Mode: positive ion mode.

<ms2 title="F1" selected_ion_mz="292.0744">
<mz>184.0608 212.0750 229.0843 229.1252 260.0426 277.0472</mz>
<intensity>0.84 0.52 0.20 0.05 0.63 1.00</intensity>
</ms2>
Composition C13H14N3O3S+; not identified further. It comes off at 9.0 min.

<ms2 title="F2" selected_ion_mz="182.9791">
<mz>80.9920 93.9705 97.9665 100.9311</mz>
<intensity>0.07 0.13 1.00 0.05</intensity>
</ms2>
Reads as inorganic or metal-containing ion. This scan alone may not settle the call. Confidence 0.78. It comes off at 7.8 min.

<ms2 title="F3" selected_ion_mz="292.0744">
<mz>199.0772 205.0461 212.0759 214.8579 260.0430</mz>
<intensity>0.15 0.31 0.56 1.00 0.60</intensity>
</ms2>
Composition C13H14N3O3S+; not identified further. This scan alone may not settle the call. Much of the strong signal is not assigned to this ion. It comes off at 9.1 min.

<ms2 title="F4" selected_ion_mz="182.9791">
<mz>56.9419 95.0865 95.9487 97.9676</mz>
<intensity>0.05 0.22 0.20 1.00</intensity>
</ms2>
Reads as inorganic or metal-containing ion. This scan alone may not settle the call. Confidence 0.76. It comes off at 6.9 min.

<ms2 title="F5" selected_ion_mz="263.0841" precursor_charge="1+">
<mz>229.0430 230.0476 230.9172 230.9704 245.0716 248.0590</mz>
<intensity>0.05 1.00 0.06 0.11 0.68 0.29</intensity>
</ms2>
Composition C13H15N2O2S+; not identified further. This scan alone may not settle the call. It comes off at 11.1 min.

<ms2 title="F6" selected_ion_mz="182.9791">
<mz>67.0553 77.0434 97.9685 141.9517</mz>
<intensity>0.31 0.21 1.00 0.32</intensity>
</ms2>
Reads as inorganic or metal-containing ion. This scan alone may not settle the call. Confidence 0.77. It comes off at 7.8 min.

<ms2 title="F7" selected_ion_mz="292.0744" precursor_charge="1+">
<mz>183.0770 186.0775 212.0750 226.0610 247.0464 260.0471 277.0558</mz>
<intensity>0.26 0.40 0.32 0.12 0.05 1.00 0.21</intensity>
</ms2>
Tentatively Pyrisulfoxin A, COc1cc(-c2ccccn2)nc(C=NO)c1[S+](C)[O-] (C13H13N3O3S, [M+H]+). This scan alone may not settle the call. Confidence 0.54. It comes off at 9.3 min.
Peak formulas, by exact mass: 260.0471 C12H10N3O2S+ loss of CH4O; 226.0610 C12H8N3O2+ loss of CH6OS; 183.0770 C8H11N2O3+
Chance of each structure for C13H13N3O3S [M+H]+: Pyrisulfoxin A, COc1cc(-c2ccccn2)nc(C=NO)c1[S+](C)[O-] 0.54; COSc1c(OC)cc(-c2ccccn2)nc1C=NO 0.04; something else 0.42

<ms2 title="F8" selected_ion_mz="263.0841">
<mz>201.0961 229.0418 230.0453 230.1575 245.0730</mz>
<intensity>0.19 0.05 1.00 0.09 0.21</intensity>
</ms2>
Losses from the precursor: H2O to 245.0730. Candidate ion formulas, none certain: C16H11N2O2+ (score 0.23, explains 72%). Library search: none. It comes off at 10.9 min.

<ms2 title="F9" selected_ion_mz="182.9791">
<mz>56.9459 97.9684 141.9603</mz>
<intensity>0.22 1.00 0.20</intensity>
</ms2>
Reads as inorganic or metal-containing ion. Confidence 0.80. It comes off at 7.3 min.

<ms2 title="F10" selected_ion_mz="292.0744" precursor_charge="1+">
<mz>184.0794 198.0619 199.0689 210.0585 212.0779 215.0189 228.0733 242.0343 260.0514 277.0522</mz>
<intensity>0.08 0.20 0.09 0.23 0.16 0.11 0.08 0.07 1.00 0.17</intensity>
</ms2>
[M+H]+ of C13H13N3O3S; a weak lead is Pyrisulfoxin A, COc1cc(-c2ccccn2)nc(C=NO)c1[S+](C)[O-] or something close to it. Confidence 0.52. It comes off at 9.5 min.
Peak formulas, by exact mass: 260.0514 C12H10N3O2S+ loss of CH4O; 210.0585 C10H12NO2S+ loss of C3H2N2O
Chance of each structure for C13H13N3O3S [M+H]+: Pyrisulfoxin A, COc1cc(-c2ccccn2)nc(C=NO)c1[S+](C)[O-] 0.36; COSc1c(OC)cc(-c2ccccn2)nc1C=NO 0.05; something else 0.59

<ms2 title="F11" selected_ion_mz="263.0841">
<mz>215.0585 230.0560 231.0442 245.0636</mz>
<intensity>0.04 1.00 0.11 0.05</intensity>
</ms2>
Tentative composition C13H15N2O2S+. This scan alone may not settle the call. Much of the strong signal is not assigned to this ion. It comes off at 10.6 min.

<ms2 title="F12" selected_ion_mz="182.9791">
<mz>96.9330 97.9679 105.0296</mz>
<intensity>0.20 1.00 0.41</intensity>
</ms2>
Reads as inorganic or metal-containing ion. This scan alone may not settle the call. Confidence 0.76. It comes off at 7.5 min.

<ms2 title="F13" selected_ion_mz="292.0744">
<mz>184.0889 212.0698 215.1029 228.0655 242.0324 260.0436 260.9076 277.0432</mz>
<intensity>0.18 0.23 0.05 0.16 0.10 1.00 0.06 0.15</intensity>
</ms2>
Composition C13H14N3O3S+; not identified further. This scan alone may not settle the call. Much of the strong signal is not assigned to this ion. It comes off at 10.1 min.

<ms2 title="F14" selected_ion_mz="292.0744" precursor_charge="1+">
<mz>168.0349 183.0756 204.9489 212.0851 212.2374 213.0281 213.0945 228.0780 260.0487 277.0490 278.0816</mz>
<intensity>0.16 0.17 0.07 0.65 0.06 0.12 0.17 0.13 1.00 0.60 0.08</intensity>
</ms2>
Tentatively Pyrisulfoxin A, COc1cc(-c2ccccn2)nc(C=NO)c1[S+](C)[O-] (C13H13N3O3S, [M+H]+). This scan alone may not settle the call. Confidence 0.53. It comes off at 9.7 min.
Peak formulas, by exact mass: 260.0487 C12H10N3O2S+ loss of CH4O; 183.0756 C8H11N2O3+
Chance of each structure for C13H13N3O3S [M+H]+: Pyrisulfoxin A, COc1cc(-c2ccccn2)nc(C=NO)c1[S+](C)[O-] 0.53; COSc1c(OC)cc(-c2ccccn2)nc1C=NO 0.04; something else 0.43

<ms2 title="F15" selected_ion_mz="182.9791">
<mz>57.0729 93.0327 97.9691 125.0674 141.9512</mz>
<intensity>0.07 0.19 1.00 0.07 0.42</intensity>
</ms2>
Reads as inorganic or metal-containing ion. This scan alone may not settle the call. Confidence 0.75. It comes off at 4.9 min.

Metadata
Organism: Streptomyces sp.
Mass spectrometer: 6530A Q-TOF LC/MS
Latitude and longitude as deposited: 26.59 N, 102.03 W
Study: Mexican Actinobacterial Isolates
Tags: Streptomyces, Nocardia, Natural products
